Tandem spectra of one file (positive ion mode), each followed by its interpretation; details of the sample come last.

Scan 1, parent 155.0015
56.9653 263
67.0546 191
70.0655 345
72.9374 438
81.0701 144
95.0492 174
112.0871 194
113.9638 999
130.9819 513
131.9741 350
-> Likely iron adduct ion: FeC3H7N4+. Confidence 0.86. Retention 30 s.

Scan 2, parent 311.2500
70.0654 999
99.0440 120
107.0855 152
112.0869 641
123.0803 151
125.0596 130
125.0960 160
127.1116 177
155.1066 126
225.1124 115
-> Fragments with one fitting formula: 107.0855 C8H11+, 70.0654 C4H8N+. Often a marker: 70.0654 (proline immonium); isomers are possible. Retention 151 s.

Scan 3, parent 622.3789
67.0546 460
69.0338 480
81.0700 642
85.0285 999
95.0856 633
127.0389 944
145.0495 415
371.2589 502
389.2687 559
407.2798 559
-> [M+NH4]+ of C30H52O12; a weak lead is CCCCCC=CCC=CCCCCCCCC(=O)OCC1(OC2OC(CO)C(O)C(O)C2O)OC(CO)C(O)C1O or something close to it. Confidence 0.50. Retention 240 s.

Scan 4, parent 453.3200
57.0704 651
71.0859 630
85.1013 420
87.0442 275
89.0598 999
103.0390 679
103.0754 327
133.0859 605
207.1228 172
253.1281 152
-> Ranked ion formulas (unconfirmed): C26H45O6+ 0.49. Fragments with one fitting formula: 103.0390 C4H7O3+, 89.0598 C4H9O2+, 85.1013 C6H13+, 71.0859 C5H11+, 57.0704 C4H9+. Often a marker: 89.0598 (polyethylene glycol unit); isomers are possible. Retention 278 s.

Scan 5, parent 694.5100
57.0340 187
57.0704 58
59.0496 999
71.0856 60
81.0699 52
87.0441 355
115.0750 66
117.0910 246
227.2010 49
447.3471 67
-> Fragments with one fitting formula: 87.0441 C4H7O2+, 71.0856 C5H11+, 59.0496 C3H7O+, 57.0704 C4H9+, 57.0340 C3H5O+. Retention 356 s.

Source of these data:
Organism or sample type: Homo sapiens
MS platform: Q Exactive
Study design: Untargeted metabolomics of samples from infants, covering stool, oral, arm skin swabs and colostrum collected over the first days to two weeks of life. The design allows comparison of body sites and of collection days, with solvent blanks and standard mixes as controls.
Extract: ethanol-water (9:1)
Time: day 6
Material: oral cavity swab
Method: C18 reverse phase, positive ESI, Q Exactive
